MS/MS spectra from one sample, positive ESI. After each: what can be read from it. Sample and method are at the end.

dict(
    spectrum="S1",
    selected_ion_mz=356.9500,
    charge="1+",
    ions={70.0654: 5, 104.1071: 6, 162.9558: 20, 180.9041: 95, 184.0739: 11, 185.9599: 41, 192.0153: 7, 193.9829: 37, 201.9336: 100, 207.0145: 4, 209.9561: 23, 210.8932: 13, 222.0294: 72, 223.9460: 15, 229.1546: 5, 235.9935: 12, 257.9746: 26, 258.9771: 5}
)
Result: Reads as inorganic or metal-containing ion. Confidence 0.80. tR 0.3 min.

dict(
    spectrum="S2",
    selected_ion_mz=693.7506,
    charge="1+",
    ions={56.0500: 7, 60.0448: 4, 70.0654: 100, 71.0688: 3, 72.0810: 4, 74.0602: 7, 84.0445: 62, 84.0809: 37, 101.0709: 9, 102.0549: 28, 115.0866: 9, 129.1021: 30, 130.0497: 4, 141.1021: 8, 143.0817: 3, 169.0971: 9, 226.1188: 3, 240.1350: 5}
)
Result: Fragments with one fitting formula: 169.0971 C8H13N2O2+, 141.1021 C7H13N2O+, 129.1021 C6H13N2O+, 115.0866 C5H11N2O+, 102.0549 C4H8NO2+, 101.0709 C4H9N2O+, 84.0809 C5H10N+, 84.0445 C4H6NO+, 74.0602 C3H8NO+, 70.0654 C4H8N+, 56.0500 C3H6N+. Commonly read as 84.0809 (lysine or pipecolate immonium), 84.0445 (glutamate or glutamine fragment), 70.0654 (proline immonium), though other structures fit. tR 3.1 min.

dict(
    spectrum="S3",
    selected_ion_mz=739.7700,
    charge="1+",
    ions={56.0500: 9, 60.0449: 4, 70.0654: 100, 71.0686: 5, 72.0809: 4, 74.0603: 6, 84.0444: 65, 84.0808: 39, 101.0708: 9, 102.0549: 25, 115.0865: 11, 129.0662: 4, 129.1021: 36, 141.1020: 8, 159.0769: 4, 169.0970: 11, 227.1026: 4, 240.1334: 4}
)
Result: Fragments with one fitting formula: 169.0970 C8H13N2O2+, 141.1020 C7H13N2O+, 129.1021 C6H13N2O+, 115.0865 C5H11N2O+, 102.0549 C4H8NO2+, 101.0708 C4H9N2O+, 84.0808 C5H10N+, 84.0444 C4H6NO+, 74.0603 C3H8NO+, 70.0654 C4H8N+, 56.0500 C3H6N+. Commonly read as 84.0808 (lysine or pipecolate immonium), 84.0444 (glutamate or glutamine fragment), 70.0654 (proline immonium), though other structures fit. tR 3.1 min.

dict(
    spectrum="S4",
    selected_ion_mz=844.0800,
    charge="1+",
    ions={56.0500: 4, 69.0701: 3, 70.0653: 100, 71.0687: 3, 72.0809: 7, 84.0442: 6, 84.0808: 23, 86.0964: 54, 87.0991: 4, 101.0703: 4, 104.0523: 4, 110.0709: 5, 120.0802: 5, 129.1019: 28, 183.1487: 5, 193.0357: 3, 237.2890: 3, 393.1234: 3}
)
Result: Fragments with one fitting formula: 110.0709 C5H8N3+, 86.0964 C5H12N+, 84.0808 C5H10N+, 84.0442 C4H6NO+, 72.0809 C4H10N+, 70.0653 C4H8N+. Commonly read as 86.0964 (leucine or isoleucine immonium), 84.0808 (lysine or pipecolate immonium), 70.0653 (proline immonium), though other structures fit. tR 3.6 min.

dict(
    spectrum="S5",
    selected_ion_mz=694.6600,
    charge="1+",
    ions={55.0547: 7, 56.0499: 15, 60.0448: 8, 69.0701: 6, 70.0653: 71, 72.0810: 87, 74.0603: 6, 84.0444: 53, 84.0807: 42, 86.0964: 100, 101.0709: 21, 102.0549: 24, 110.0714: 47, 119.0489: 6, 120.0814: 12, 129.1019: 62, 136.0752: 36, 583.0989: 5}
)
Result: Fragments with one fitting formula: 120.0814 C8H10N+, 102.0549 C4H8NO2+, 101.0709 C4H9N2O+, 86.0964 C5H12N+, 84.0807 C5H10N+, 84.0444 C4H6NO+, 74.0603 C3H8NO+, 72.0810 C4H10N+, 70.0653 C4H8N+, 69.0701 C5H9+, 60.0448 C2H6NO+, 56.0499 C3H6N+, 55.0547 C4H7+. Commonly read as 86.0964 (leucine or isoleucine immonium), 84.0807 (lysine or pipecolate immonium), 84.0444 (glutamate or glutamine fragment), though other structures fit. tR 4.0 min.

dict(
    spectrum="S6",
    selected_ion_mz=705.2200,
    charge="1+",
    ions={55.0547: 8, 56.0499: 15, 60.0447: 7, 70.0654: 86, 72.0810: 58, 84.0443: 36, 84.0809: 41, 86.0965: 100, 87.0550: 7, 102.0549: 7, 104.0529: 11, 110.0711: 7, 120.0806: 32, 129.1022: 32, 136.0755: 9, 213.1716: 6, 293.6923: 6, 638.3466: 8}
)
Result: Fragments with one fitting formula: 136.0755 C8H10NO+, 129.1022 C6H13N2O+, 120.0806 C8H10N+, 110.0711 C5H8N3+, 102.0549 C4H8NO2+, 87.0550 C3H7N2O+, 86.0965 C5H12N+, 84.0809 C5H10N+, 84.0443 C4H6NO+, 72.0810 C4H10N+, 70.0654 C4H8N+, 60.0447 C2H6NO+, 56.0499 C3H6N+, 55.0547 C4H7+. Commonly read as 120.0806 (phenylalanine immonium), 86.0965 (leucine or isoleucine immonium), 84.0809 (lysine or pipecolate immonium), though other structures fit. tR 5.1 min.

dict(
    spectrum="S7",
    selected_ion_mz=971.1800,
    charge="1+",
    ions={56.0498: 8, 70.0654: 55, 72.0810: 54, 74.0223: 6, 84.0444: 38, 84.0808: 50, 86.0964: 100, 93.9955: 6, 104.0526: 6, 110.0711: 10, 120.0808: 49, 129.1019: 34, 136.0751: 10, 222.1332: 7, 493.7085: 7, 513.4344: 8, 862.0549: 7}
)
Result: Fragments with one fitting formula: 120.0808 C8H10N+, 110.0711 C5H8N3+, 86.0964 C5H12N+, 84.0808 C5H10N+, 84.0444 C4H6NO+, 72.0810 C4H10N+, 70.0654 C4H8N+, 56.0498 C3H6N+. Commonly read as 120.0808 (phenylalanine immonium), 86.0964 (leucine or isoleucine immonium), 84.0808 (lysine or pipecolate immonium), though other structures fit. tR 5.2 min.

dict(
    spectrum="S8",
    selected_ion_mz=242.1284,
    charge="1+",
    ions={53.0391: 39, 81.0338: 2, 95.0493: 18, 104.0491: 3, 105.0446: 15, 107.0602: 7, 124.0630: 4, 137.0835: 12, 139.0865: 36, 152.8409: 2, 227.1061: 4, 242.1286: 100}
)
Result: [M+H]+ of C14H15N3O; a weak lead is 5-methoxy-2-methyl-4-phenyldiazenylaniline, COc1cc(N)c(C)cc1N=Nc1ccccc1 or something close to it. Confidence 0.51. tR 5.6 min.
Ranked candidates for C14H15N3O [M+H]+: 2-methoxy-5-methyl-4-phenyldiazenylaniline, COc1cc(N=Nc2ccccc2)c(C)cc1N (30%) | 5-methoxy-2-methyl-4-phenyldiazenylaniline, COc1cc(N)c(C)cc1N=Nc1ccccc1 (9%) | 5-methoxy-2-methyl-3-phenyldiazenylaniline, COc1cc(N)c(C)c(N=Nc2ccccc2)c1 (4%) | other (57%)
Fragment ions: m/z 53.0391 C4H5+ | m/z 81.0338 C5H5O+ | m/z 95.0493 C6H7O+ | m/z 104.0491 C7H6N+ | m/z 105.0446 C6H5N2+ | m/z 107.0602 C6H7N2+ | m/z 124.0630 C6H8N2O+• | m/z 137.0835 C8H11NO+• | m/z 139.0865 C7H11N2O+ | m/z 227.1061 C13H13N3O+• | m/z 242.1286 C14H16N3O+ (precursor)

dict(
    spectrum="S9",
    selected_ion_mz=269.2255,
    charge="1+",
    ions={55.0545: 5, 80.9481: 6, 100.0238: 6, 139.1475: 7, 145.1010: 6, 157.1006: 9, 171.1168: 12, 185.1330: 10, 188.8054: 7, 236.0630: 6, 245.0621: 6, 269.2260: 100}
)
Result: Tentative composition C20H29+. Confidence 0.84. tR 5.9 min.
Fragment ions: m/z 55.0545 C4H7+ | m/z 139.1475 C10H19+ | m/z 145.1010 C11H13+ | m/z 157.1006 C12H13+ | m/z 171.1168 C13H15+ loss of C7H14 | m/z 185.1330 C14H17+ loss of C6H12 | m/z 269.2260 C20H29+ (precursor)

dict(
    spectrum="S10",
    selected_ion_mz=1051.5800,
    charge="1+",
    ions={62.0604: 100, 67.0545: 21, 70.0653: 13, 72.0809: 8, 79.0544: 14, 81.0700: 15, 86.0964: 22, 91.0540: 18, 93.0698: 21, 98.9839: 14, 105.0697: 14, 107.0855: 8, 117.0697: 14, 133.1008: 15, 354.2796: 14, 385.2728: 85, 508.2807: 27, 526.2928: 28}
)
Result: Tentative composition C54H89N2O14P2+. Confidence 0.87. tR 6.0 min.
Fragment ions: m/z 62.0604 C2H8NO+ | m/z 67.0545 C5H7+ | m/z 70.0653 C4H8N+ | m/z 72.0809 C4H10N+ | m/z 79.0544 C6H7+ | m/z 81.0700 C6H9+ | m/z 86.0964 C5H12N+ | m/z 91.0540 C7H7+ | m/z 93.0698 C7H9+ | m/z 98.9839 H4O4P+ | m/z 105.0697 C8H9+ | m/z 107.0855 C8H11+ | m/z 117.0697 C9H9+ | m/z 133.1008 C10H13+ | m/z 354.2796 C24H36NO+

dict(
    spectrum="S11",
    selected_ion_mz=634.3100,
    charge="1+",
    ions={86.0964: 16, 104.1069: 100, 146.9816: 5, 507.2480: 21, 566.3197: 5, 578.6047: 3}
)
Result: Fragments with one fitting formula: 104.1069 C5H14NO+, 86.0964 C5H12N+. Commonly read as 104.1069 (choline), 86.0964 (leucine or isoleucine immonium), though other structures fit. Tentative formulas, best first: C31H50NNaO9P+, score 0.19. tR 6.0 min.

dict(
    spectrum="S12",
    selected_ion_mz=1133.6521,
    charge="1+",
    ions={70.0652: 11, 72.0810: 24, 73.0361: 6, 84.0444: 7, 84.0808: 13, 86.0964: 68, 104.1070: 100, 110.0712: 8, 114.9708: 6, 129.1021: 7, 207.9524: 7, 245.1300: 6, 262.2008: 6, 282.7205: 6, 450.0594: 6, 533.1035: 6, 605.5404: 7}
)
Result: Fragments with one fitting formula: 129.1021 C6H13N2O+, 110.0712 C5H8N3+, 104.1070 C5H14NO+, 86.0964 C5H12N+, 84.0808 C5H10N+, 84.0444 C4H6NO+, 72.0810 C4H10N+, 70.0652 C4H8N+. Commonly read as 104.1070 (choline), 86.0964 (leucine or isoleucine immonium), though other structures fit. tR 6.1 min.

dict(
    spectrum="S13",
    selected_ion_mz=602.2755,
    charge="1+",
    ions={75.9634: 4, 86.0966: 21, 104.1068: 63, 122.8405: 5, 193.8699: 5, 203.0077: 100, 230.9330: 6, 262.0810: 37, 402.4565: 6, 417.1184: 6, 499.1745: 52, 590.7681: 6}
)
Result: Fragments with one fitting formula: 104.1068 C5H14NO+, 86.0966 C5H12N+. Commonly read as 104.1068 (choline), 86.0966 (leucine or isoleucine immonium), though other structures fit. tR 6.2 min.

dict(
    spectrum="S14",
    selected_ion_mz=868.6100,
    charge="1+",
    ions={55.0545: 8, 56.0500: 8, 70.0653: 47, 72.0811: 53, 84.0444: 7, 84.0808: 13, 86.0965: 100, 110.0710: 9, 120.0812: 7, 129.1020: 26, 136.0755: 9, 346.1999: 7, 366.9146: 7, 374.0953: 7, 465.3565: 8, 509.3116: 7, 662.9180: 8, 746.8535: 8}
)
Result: Fragments with one fitting formula: 136.0755 C8H10NO+, 129.1020 C6H13N2O+, 120.0812 C8H10N+, 110.0710 C5H8N3+, 86.0965 C5H12N+, 84.0808 C5H10N+, 84.0444 C4H6NO+, 72.0811 C4H10N+, 70.0653 C4H8N+, 56.0500 C3H6N+, 55.0545 C4H7+. Commonly read as 86.0965 (leucine or isoleucine immonium), 70.0653 (proline immonium), though other structures fit. tR 6.3 min.

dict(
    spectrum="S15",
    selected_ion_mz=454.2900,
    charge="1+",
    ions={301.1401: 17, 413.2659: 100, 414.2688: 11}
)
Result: Tentative formulas, best first: C21H45NO7P+, score 0.09. tR 9.1 min.

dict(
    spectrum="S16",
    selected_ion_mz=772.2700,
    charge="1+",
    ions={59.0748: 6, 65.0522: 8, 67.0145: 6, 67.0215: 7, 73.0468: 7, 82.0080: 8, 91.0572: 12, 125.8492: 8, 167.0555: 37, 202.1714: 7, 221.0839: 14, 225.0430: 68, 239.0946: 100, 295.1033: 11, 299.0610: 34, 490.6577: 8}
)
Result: Reads as siloxane background ion. Confidence 0.95. tR 10.5 min.

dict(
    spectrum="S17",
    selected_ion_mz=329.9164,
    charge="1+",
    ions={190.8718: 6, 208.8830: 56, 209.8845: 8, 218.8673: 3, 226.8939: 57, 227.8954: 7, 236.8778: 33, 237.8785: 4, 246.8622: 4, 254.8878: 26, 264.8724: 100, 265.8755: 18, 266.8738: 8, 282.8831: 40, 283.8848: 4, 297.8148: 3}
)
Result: Reads as inorganic or metal-containing ion. Confidence 0.80. tR 12.1 min.

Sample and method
Species: Mus musculus
Instrument: Q Exactive
Preparation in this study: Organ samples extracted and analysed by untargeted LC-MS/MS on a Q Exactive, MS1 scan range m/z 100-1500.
Sample: material: brain; sex: female
Title: ABX 3D Mouse Plates 22-28
Repository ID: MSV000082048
